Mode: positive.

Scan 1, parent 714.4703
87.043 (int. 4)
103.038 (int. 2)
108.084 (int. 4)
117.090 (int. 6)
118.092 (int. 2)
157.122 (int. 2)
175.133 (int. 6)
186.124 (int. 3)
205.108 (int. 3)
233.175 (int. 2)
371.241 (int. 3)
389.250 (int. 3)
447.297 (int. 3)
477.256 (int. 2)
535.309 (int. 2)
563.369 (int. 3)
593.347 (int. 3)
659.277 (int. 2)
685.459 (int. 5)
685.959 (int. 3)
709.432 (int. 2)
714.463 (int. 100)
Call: By mass alone: 103.038 C4H7O3+, 87.043 C4H7O2+. No confident formula. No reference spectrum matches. Retention time: 498 s.

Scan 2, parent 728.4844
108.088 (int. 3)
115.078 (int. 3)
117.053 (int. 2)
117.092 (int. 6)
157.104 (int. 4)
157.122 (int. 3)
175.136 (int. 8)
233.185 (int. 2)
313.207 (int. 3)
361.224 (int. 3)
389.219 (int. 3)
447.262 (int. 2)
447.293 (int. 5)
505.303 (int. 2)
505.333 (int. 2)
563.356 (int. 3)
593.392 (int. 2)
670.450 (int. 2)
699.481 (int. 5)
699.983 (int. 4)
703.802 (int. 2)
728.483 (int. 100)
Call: By mass alone: 117.053 C5H9O3+. No confident formula. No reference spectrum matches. Retention time: 526 s.

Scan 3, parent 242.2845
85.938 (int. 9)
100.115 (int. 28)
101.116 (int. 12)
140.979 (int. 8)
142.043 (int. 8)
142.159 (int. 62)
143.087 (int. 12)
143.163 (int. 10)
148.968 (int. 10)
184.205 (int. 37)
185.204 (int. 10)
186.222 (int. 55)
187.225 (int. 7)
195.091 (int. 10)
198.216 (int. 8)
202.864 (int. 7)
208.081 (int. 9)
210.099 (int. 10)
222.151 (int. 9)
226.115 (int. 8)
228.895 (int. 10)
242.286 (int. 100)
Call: Composition C16H36N+; not identified further. Retention time: 837 s.

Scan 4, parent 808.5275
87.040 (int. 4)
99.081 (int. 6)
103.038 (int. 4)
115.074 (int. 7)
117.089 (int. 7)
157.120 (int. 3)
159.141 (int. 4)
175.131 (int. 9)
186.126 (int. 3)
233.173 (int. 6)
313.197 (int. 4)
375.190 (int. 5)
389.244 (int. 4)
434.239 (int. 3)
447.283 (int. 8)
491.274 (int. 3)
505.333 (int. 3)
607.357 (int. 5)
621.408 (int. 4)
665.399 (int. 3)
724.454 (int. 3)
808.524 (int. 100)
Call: By mass alone: 103.038 C4H7O3+, 99.081 C6H11O+. No confident formula. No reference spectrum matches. Retention time: 542 s.

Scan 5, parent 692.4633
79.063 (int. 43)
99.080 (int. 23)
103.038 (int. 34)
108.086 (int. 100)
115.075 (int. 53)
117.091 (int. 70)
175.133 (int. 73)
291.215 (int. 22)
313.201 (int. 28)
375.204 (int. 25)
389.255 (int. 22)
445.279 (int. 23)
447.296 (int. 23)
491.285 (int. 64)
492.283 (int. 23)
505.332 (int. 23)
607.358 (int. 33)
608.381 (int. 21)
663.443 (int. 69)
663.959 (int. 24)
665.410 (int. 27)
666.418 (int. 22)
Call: By mass alone: 103.038 C4H7O3+. No confident formula. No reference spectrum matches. Retention time: 499 s.

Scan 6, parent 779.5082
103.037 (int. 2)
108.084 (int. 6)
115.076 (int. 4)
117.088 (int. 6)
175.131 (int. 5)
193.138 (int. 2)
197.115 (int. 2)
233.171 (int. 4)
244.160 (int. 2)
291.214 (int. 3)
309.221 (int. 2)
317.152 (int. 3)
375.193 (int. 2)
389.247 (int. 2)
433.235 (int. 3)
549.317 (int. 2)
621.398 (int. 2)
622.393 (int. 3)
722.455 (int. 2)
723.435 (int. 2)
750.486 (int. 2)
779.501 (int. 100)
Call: By mass alone: 103.037 C4H7O3+. No confident formula. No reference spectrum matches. Retention time: 531 s.

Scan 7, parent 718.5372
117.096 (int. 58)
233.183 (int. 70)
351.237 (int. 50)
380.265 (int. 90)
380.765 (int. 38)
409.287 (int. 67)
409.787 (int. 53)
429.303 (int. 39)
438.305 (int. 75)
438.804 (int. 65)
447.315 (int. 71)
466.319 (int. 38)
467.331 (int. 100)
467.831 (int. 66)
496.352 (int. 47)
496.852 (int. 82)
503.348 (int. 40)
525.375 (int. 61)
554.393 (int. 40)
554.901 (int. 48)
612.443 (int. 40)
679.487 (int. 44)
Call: Tentative composition C39H77NO8P+. This scan alone may not settle the call. Retention time: 691 s.

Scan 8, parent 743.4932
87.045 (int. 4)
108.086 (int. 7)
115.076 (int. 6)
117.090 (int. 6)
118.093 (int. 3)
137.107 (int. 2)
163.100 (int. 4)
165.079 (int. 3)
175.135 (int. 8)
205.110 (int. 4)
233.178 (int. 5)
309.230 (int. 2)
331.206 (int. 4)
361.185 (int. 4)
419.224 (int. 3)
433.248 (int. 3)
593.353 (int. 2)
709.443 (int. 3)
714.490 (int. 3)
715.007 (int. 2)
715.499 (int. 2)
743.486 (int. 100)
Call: Losses from the precursor: CO to 715.499. By mass alone: 137.107 C8H13N2+, 115.076 C6H11O2+, 87.045 C4H7O2+. No confident formula. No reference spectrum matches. Retention time: 508 s.

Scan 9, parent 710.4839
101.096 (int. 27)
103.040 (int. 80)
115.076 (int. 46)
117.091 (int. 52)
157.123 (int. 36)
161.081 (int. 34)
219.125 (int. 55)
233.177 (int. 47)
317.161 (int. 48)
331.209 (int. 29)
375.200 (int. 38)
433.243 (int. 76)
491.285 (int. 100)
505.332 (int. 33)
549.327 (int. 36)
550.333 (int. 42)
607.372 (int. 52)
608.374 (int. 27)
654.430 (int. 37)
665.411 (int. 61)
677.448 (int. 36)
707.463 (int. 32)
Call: By mass alone: 157.123 C9H17O2+, 115.076 C6H11O2+. Ranked ion formulas (unconfirmed): C39H68NO10+, score 0.18. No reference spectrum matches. Retention time: 513 s.

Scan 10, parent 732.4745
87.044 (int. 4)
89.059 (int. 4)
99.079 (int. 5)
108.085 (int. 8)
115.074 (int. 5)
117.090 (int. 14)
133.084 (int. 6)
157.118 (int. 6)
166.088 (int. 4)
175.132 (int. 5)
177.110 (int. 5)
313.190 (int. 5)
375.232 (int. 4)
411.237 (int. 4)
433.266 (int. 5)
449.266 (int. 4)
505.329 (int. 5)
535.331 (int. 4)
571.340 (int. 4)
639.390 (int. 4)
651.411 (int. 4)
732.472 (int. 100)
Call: By mass alone: 89.059 C4H9O2+, 87.044 C4H7O2+. No confident formula. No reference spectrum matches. Retention time: 562 s.

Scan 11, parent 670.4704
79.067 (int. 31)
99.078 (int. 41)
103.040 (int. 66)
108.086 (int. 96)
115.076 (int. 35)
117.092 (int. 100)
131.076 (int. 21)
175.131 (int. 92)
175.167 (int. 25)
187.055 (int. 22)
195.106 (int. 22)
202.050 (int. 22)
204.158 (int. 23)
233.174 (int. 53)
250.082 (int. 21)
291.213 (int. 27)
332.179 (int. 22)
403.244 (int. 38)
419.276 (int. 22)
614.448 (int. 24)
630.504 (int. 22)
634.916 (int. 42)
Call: By mass alone: 117.092 C6H13O2+. No confident formula. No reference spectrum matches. Retention time: 501 s.

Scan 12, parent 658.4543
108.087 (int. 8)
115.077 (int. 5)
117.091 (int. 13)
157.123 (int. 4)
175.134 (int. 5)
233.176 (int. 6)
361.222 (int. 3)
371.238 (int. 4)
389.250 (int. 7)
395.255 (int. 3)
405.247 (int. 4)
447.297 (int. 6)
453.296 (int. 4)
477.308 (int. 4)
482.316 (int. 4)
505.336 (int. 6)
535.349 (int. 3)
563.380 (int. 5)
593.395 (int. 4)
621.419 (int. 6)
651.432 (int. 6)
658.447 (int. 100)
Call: No confident formula. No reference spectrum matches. Retention time: 611 s.

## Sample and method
Organism or sample type: Mus musculus
Mass spectrometer: maXis
Material: feces
Method: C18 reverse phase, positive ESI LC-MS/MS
Treatment stage: Post-treatment
Treatment: drinking water only (control)
Time: day after treatment: d18
Repository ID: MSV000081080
